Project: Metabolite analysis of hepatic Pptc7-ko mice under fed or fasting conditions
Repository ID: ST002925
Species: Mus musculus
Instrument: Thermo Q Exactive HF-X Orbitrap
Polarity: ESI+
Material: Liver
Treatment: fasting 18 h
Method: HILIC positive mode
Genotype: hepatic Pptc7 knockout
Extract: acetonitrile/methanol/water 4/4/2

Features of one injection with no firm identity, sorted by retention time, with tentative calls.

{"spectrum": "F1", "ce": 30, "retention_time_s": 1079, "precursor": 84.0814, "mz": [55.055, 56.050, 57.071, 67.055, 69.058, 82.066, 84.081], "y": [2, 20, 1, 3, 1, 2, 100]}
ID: Mass differences fit NH3 to 67.055, C2H4 to 56.050. No formula scored well. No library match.

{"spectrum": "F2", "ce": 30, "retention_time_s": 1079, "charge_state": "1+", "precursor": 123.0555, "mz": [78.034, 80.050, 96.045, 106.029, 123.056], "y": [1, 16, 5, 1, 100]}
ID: Mass differences fit HCN to 96.045, HNCO to 80.050. Tentatively Nicotinamide, NC(=O)c1cccnc1 (C6H6N2O, [M+H]+). Class: Pyridines and derivatives.
Structure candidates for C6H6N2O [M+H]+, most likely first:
- Nicotinamide, NC(=O)c1cccnc1: 64%
- something else: 36%

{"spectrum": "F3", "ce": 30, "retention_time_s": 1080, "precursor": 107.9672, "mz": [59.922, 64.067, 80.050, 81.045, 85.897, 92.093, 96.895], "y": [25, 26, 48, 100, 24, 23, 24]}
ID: No formula scored well. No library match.

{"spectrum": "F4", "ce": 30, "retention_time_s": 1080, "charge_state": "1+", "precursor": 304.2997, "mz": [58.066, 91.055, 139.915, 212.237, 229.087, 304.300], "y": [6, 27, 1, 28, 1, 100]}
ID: Peaks explained: 212.237 C14H30N+, 91.055 C7H7+, 58.066 C3H8N+. [M]+ of C21H38N; a weak lead is Benzododecinium, CCCCCCCCCCCC[N+](C)(C)Cc1ccccc1 or something close to it. Class: Benzene and substituted derivatives.
Structure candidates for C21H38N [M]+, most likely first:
- Benzododecinium, CCCCCCCCCCCC[N+](C)(C)Cc1ccccc1: 53%
- something else: 47%

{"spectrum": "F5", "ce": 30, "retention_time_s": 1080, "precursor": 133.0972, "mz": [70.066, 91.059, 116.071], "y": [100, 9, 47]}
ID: Mass differences fit NH3 to 116.071. Assigned ions: 116.071 C5H10NO2+, 70.066 C4H8N+. [M+H]+ of C5H12N2O2, probably Ornithine, NCCCC(N)C(=O)O. Class: Carboxylic acids and derivatives.
Structure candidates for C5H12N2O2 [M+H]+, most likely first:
- Ornithine, NCCCC(N)C(=O)O: 83%
- something else: 17%

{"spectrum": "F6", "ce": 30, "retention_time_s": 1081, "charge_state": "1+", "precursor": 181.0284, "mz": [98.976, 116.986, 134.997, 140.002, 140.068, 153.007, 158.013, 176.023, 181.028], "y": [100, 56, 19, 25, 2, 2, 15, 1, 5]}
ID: Likely calcium adduct ion: CaC6H9N2O2+.

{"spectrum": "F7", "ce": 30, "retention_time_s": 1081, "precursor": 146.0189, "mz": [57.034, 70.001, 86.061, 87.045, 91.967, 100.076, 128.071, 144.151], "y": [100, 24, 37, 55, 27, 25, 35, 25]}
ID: No formula scored well. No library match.

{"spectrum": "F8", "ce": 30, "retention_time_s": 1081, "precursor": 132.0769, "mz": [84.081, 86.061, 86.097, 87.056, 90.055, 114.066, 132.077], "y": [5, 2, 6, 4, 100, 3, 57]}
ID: [M+H]+ of C4H9N3O2, probably Creatine, CN(CC(=O)O)C(=N)N. Class: Carboxylic acids and derivatives.
Structure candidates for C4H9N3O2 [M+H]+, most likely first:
- Creatine, CN(CC(=O)O)C(=N)N: 88%
- something else: 12%

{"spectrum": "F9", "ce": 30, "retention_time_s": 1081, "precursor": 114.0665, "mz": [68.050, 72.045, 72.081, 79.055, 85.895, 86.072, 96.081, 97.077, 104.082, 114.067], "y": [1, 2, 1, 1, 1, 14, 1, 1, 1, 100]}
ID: Mass differences fit CO to 86.072. [M+H]+ of C4H7N3O; a weak lead is Creatinine, CN1CC(=O)NC1=N or something close to it. Class: Carboxylic acids and derivatives.
Structure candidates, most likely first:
- Creatinine, CN1CC(=O)NC1=N as [M+H]+: 38%
- Creatine, CN(CC(=O)O)C(=N)N as [M+H-H2O]+: 7%
- something else: 55%

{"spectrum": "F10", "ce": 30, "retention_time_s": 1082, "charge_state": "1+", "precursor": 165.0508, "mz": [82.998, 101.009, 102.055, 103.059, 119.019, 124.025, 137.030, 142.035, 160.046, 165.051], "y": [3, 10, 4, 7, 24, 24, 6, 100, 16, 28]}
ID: Likely magnesium adduct ion: MgC6H9N2O2+.

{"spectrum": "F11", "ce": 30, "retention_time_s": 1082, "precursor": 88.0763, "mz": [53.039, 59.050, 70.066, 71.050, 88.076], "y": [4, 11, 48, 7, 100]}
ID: Mass differences fit NH3 to 71.050, H2O to 70.066. C4H10NO+; most likely C4H9NO as [M+H]+. No structure assigned.
Structure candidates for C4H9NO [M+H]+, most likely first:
- 3-aminobut-3-en-2-ol, C=C(N)C(C)O: 12%
- 1-aminobut-3-en-1-ol, C=CCC(N)O: 4%
- 2-methylazetidin-2-ol, CC1(O)CCN1: 4%
- something else: 80%

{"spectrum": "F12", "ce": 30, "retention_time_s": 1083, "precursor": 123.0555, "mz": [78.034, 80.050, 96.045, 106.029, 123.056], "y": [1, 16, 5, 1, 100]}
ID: Mass differences fit HCN to 96.045, HNCO to 80.050. Peaks explained: 106.029 C6H4NO+, 96.045 C5H6NO+, 80.050 C5H6N+, 78.034 C5H4N+. Tentatively Nicotinamide, NC(=O)c1cccnc1 (C6H6N2O, [M+H]+). Class: Pyridines and derivatives.
Structure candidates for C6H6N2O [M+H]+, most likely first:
- Nicotinamide, NC(=O)c1cccnc1: 65%
- something else: 35%

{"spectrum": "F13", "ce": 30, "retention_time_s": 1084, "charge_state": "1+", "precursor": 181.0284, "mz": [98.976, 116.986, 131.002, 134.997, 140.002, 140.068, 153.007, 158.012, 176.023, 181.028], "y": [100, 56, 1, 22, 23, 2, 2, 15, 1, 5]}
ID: Likely calcium adduct ion: CaC6H9N2O2+.

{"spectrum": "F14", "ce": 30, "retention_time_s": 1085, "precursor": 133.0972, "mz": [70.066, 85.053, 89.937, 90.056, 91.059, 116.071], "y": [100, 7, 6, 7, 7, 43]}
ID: Mass differences fit NH3 to 116.071. [M+H]+ of C5H12N2O2, probably Ornithine, NCCCC(N)C(=O)O. Class: Carboxylic acids and derivatives.
Structure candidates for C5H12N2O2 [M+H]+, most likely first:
- Ornithine, NCCCC(N)C(=O)O: 81%
- something else: 19%

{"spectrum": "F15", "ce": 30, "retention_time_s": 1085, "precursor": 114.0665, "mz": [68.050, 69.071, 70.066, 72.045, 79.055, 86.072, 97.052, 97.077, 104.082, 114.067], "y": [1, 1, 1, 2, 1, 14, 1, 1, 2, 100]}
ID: Mass differences fit CO to 86.072. Fragments: 86.072 C3H8N3+, 72.045 C3H6NO+. [M+H]+ of C4H7N3O; a weak lead is Creatinine, CN1CC(=O)NC1=N or something close to it. Class: Carboxylic acids and derivatives.
Structure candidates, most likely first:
- Creatinine, CN1CC(=O)NC1=N as [M+H]+: 38%
- Creatine, CN(CC(=O)O)C(=N)N as [M+H-H2O]+: 7%
- something else: 55%

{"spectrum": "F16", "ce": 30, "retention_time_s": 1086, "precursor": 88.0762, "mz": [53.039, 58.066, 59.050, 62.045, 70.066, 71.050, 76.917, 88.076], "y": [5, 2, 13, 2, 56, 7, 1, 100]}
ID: Mass differences fit NH3 to 71.050, H2O to 70.066. C4H10NO+; most likely C4H9NO as [M+H]+. No structure assigned.
Structure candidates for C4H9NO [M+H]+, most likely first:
- 3-aminobut-3-en-2-ol, C=C(N)C(C)O: 12%
- 1-aminobut-3-en-1-ol, C=CCC(N)O: 4%
- 2-methylazetidin-2-ol, CC1(O)CCN1: 4%
- something else: 80%

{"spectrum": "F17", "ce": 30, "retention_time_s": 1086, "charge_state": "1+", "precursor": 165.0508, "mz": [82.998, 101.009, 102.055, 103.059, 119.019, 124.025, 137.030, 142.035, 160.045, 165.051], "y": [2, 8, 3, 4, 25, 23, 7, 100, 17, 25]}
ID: Likely magnesium adduct ion: MgC6H9N2O2+.

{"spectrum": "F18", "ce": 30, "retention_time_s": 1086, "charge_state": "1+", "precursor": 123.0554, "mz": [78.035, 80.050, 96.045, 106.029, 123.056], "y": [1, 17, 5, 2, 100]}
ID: Mass differences fit NH3 to 106.029, HCN to 96.045, HNCO to 80.050. Tentatively Nicotinamide, NC(=O)c1cccnc1 (C6H6N2O, [M+H]+). Class: Pyridines and derivatives.
Structure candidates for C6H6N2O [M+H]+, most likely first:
- Nicotinamide, NC(=O)c1cccnc1: 65%
- something else: 35%

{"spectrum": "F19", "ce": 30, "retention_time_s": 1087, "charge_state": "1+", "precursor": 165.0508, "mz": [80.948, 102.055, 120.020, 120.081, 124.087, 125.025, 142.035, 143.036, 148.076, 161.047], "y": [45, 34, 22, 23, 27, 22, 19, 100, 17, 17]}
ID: Likely magnesium adduct ion: MgC6H9N2O2+. A better scan would help confirm this.

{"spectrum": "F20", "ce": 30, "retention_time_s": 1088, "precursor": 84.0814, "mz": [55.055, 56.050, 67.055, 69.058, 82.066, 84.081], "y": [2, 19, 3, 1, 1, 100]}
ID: Mass differences fit NH3 to 67.055, C2H4 to 56.050. By mass alone: 82.066 C5H8N+. No formula scored well. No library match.

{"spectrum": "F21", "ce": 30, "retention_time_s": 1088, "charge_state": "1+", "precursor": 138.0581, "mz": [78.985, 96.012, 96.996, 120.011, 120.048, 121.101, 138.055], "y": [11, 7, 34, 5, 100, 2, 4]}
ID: Mass differences fit H2O to 120.048, C3H9N to 78.985. No formula scored well. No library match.

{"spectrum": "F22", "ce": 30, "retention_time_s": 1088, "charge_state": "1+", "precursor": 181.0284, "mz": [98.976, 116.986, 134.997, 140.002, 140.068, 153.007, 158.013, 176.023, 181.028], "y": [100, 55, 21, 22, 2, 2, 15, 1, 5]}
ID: Likely calcium adduct ion: CaC6H9N2O2+.

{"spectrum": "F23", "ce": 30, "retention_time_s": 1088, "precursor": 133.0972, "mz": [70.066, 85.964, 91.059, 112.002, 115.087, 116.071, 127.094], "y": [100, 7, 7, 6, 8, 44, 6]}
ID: Mass differences fit NH3 to 116.071. [M+H]+ of C5H12N2O2, probably Ornithine, NCCCC(N)C(=O)O. Class: Carboxylic acids and derivatives.
Structure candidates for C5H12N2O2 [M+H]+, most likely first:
- Ornithine, NCCCC(N)C(=O)O: 82%
- something else: 18%

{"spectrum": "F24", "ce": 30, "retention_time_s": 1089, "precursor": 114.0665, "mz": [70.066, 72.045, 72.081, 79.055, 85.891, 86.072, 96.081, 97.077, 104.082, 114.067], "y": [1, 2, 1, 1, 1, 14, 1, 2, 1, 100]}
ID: Mass differences fit CO to 86.072. Fragments: 86.072 C3H8N3+, 72.045 C3H6NO+. [M+H]+ of C4H7N3O; a weak lead is Creatinine, CN1CC(=O)NC1=N or something close to it. Class: Carboxylic acids and derivatives.
Structure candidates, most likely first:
- Creatinine, CN1CC(=O)NC1=N as [M+H]+: 38%
- Creatine, CN(CC(=O)O)C(=N)N as [M+H-H2O]+: 7%
- something else: 55%

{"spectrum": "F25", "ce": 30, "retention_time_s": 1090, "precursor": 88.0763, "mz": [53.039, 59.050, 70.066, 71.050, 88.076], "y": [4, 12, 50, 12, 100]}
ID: Mass differences fit NH3 to 71.050, H2O to 70.066. C4H10NO+; most likely C4H9NO as [M+H]+. No structure assigned.
Structure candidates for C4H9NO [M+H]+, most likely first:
- 3-aminobut-3-en-2-ol, C=C(N)C(C)O: 12%
- 1-aminobut-3-en-1-ol, C=CCC(N)O: 4%
- 2-methylazetidin-2-ol, CC1(O)CCN1: 4%
- something else: 80%

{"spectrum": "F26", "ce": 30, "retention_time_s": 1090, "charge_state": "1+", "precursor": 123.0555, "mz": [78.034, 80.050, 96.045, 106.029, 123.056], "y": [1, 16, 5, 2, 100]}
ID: Mass differences fit NH3 to 106.029, HCN to 96.045, HNCO to 80.050. Tentatively Nicotinamide, NC(=O)c1cccnc1 (C6H6N2O, [M+H]+). Class: Pyridines and derivatives.
Structure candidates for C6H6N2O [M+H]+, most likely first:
- Nicotinamide, NC(=O)c1cccnc1: 65%
- something else: 35%

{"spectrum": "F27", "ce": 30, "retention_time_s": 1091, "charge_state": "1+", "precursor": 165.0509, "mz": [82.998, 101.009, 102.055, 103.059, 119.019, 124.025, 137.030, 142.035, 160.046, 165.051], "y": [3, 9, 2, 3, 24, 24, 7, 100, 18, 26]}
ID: Likely magnesium adduct ion: MgC6H9N2O2+.

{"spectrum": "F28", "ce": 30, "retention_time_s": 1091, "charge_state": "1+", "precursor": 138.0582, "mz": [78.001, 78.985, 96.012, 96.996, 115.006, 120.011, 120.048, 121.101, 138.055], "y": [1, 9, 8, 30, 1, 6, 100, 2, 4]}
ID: Mass differences fit H2O to 120.048. Formula candidates: C4H12NO2S+ 0.86. Top candidate: [M+H]+ of C4H11NO2S. If C4H12NO2S+: peaks explained: 120.048 C4H10NOS+, 96.012 CH6NO2S+, 78.985 CH3O2S+. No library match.

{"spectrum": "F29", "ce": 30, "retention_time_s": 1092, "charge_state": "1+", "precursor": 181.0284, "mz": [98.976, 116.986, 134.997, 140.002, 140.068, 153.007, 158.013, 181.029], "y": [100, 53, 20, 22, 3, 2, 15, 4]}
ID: Likely calcium adduct ion: CaC6H9N2O2+.

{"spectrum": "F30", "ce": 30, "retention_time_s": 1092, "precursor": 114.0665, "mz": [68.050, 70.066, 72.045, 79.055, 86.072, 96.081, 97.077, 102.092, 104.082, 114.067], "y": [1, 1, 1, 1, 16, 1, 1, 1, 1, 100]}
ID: Mass differences fit CO to 86.072. Fragments: 86.072 C3H8N3+, 72.045 C3H6NO+. [M+H]+ of C4H7N3O; a weak lead is Creatinine, CN1CC(=O)NC1=N or something close to it. Class: Carboxylic acids and derivatives.
Structure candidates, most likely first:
- Creatinine, CN1CC(=O)NC1=N as [M+H]+: 38%
- Creatine, CN(CC(=O)O)C(=N)N as [M+H-H2O]+: 7%
- something else: 55%

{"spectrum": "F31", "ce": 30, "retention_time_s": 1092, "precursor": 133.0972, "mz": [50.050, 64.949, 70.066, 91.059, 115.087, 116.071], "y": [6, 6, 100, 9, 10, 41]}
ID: Mass differences fit NH3 to 116.071, H2O to 115.087. [M+H]+ of C5H12N2O2, probably Ornithine, NCCCC(N)C(=O)O. Class: Carboxylic acids and derivatives.
Structure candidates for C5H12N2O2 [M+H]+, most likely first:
- Ornithine, NCCCC(N)C(=O)O: 82%
- something else: 18%

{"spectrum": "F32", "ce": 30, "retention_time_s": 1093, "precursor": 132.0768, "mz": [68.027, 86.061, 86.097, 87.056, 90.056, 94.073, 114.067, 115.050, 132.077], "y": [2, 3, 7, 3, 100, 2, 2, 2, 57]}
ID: [M+H]+ of C4H9N3O2, probably Creatine, CN(CC(=O)O)C(=N)N. Class: Carboxylic acids and derivatives.
Structure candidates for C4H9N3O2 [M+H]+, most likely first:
- Creatine, CN(CC(=O)O)C(=N)N: 88%
- something else: 12%

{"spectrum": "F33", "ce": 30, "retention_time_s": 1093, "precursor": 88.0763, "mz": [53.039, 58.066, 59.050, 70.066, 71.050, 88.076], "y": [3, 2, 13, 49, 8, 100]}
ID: Mass differences fit NH3 to 71.050, H2O to 70.066. C4H10NO+; most likely C4H9NO as [M+H]+. No structure assigned.
Structure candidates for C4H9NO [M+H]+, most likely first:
- 3-aminobut-3-en-2-ol, C=C(N)C(C)O: 12%
- 1-aminobut-3-en-1-ol, C=CCC(N)O: 4%
- 2-methylazetidin-2-ol, CC1(O)CCN1: 4%
- something else: 80%

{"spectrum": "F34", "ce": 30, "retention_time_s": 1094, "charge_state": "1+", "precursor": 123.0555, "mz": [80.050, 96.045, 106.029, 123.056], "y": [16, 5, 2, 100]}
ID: Mass differences fit NH3 to 106.029, HCN to 96.045, HNCO to 80.050. Main product ions: 96.045 C5H6NO+, 80.050 C5H6N+. [M+H]+ of C6H6N2O, probably Nicotinamide, NC(=O)c1cccnc1. Class: Pyridines and derivatives.
Structure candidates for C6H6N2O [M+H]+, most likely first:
- Nicotinamide, NC(=O)c1cccnc1: 73%
- something else: 27%
